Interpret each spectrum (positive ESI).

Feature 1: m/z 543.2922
101.0593 4 C5H9O2+
107.0488 4 C7H7O+
111.0436 7 C6H7O2+
119.0853 2
123.0799 4
129.0541 3
135.0798 100 C9H11O+
145.0640 2
173.0953 97 C12H13O+
209.1162 51 C12H17O3+
293.1534 2
Call: Ion formula probably C31H43O8+. (p = 0.70). Eluted at 11.0 min.

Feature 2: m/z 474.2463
97.0281 4
98.0358 3
107.0847 2
111.0432 4
119.0850 48 C9H11+
120.0564 5
129.0543 3
133.0641 100 C9H9O+
135.0798 12 C9H11O+
148.0510 20 C9H8O2+•
150.0669 10
151.0746 18 C9H11O2+
178.0487 2
193.0850 6 C11H13O3+
194.0436 6 C9H8NO4+
263.1626 2
Call: Ion formula probably C26H36NO7+. This scan alone may not settle the call. (p = 0.74). Eluted at 11.5 min.

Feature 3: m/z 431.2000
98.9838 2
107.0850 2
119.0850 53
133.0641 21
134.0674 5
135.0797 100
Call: Low-mass fragments fit 135.0797 C9H11O+, 119.0850 C9H11+. Eluted at 10.0 min.

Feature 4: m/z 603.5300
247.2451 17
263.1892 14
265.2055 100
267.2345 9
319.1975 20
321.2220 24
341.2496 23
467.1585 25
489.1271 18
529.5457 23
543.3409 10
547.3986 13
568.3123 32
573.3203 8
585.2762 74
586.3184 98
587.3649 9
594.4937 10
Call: The ion is C39H71O4+. This scan alone may not settle the call. Much of the strong signal is not assigned to this ion. Eluted at 9.8 min.

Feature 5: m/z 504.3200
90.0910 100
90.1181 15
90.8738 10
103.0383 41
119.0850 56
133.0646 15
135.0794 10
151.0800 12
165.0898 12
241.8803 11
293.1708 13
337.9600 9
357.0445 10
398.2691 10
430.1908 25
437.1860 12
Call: Low-mass fragments fit 119.0850 C9H11+, 103.0383 C4H7O3+, 90.0910 C4H12NO+. Eluted at 10.6 min.

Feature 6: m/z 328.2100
98.9837 8
117.1573 3
139.0385 15 C7H7O3+
141.8143 3
149.0940 4
149.1524 3
164.9288 3
181.0487 85
199.0591 100 C9H11O5+
206.0247 4
209.1163 29 C12H17O3+
223.2062 5
265.1785 7 C16H25O3+
279.0721 3
310.1879 8
311.1799 4
Call: Ion C17H30NO5+, likely [M+NH4]+ of C17H26O5; structure open. (p = 0.88). Eluted at 10.2 min.

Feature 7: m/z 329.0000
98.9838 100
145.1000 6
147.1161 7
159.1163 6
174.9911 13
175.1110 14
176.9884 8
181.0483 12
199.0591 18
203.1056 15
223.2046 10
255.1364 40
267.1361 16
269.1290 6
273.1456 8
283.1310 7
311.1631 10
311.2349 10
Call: Unknown. Eluted at 10.0 min.

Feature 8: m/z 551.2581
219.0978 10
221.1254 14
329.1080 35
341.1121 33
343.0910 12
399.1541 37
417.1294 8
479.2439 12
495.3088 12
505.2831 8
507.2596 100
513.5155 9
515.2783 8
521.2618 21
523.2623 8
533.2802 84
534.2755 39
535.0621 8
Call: Ion formula probably C30H40NaO8+. This scan alone may not settle the call. Eluted at 11.3 min.

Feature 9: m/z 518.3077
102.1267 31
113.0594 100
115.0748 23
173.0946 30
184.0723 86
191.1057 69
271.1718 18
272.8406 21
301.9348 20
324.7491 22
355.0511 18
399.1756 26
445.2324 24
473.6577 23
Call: Low-mass fragments fit 115.0748 C6H11O2+, 113.0594 C6H9O2+, 102.1267 C6H16N+. Eluted at 10.2 min.

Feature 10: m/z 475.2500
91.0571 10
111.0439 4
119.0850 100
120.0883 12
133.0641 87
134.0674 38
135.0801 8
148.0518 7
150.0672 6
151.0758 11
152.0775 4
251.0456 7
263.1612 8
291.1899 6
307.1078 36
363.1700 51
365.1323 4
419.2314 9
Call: Low-mass fragments fit 135.0801 C9H11O+, 119.0850 C9H11+. Eluted at 11.5 min.

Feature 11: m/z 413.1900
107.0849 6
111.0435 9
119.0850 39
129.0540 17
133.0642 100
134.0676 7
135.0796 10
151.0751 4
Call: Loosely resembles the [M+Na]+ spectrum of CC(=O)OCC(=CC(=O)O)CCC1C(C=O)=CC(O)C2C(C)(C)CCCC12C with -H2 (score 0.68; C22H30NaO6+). Ranked ion formulas (unconfirmed): C19H29N2O8+ (94% of fragment height). Under C19H29N2O8+: fragment formulas: 135.0796 C9H11O+, 133.0642 C9H9O+, 129.0540 C6H9O3+, 119.0850 C9H11+, 111.0435 C6H7O2+, 107.0849 C8H11+. Eluted at 11.1 min.

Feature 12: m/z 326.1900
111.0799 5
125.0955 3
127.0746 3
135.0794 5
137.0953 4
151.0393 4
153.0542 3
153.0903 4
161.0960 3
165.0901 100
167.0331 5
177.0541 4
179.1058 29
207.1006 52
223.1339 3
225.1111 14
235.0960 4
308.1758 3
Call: Ranked ion formulas (unconfirmed): C12H28N3O7+ (67% of fragment height). Eluted at 10.2 min.

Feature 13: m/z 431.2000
98.9838 100
119.0849 74 C9H11+
120.0881 22
133.0642 50 C9H9O+
133.1005 45 C10H13+
134.0674 24
134.1038 38
135.0797 36 C9H11O+
135.1072 10
158.9630 15
233.1511 11 C13H22NaO2+
263.1601 26 C14H24NaO3+
287.1182 26
319.2222 65
335.2531 9
349.2334 18
357.1958 72
413.0747 21
Call: Ion formula probably C22H32NaO7+. This scan alone may not settle the call. (p = 0.73). Eluted at 11.5 min.

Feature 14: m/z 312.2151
121.0643 5 C8H9O+
121.1008 5 C9H13+
123.0435 28 C7H7O2+
133.0646 3
135.0796 3
147.1167 3
161.0953 9 C11H13O+
165.0538 100 C9H9O3+
165.1266 12 C11H17O+
183.0645 17 C9H11O4+
203.1058 4
221.1153 3
239.1263 3
249.1839 7 C16H25O2+
259.1674 5 C17H23O2+
267.1943 25 C16H27O3+
277.1782 5 C17H25O3+
300.9680 3
Call: Ion C17H30NO4+, likely [M+NH4]+ of C17H26O4; structure open. (p = 0.86). Eluted at 11.2 min.

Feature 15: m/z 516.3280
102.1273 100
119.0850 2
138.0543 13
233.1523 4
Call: Ranked ion formulas (unconfirmed): C30H46NO6+ (84% of fragment height). Low-mass fragments fit 138.0543 C7H8NO2+, 102.1273 C6H16N+. Eluted at 10.5 min.

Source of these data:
Organism: Homo sapiens
Instrument: LTQ Orbitrap Velos
Preparation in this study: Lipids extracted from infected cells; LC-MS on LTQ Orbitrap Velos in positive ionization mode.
Run details: dose: MOI 5; method: lipidomics, positive ionization, LTQ Orbitrap Velos; time: 36 h post-infection; material: cells; strain: 2B4; treatment: icSARS-CoV infection
Project: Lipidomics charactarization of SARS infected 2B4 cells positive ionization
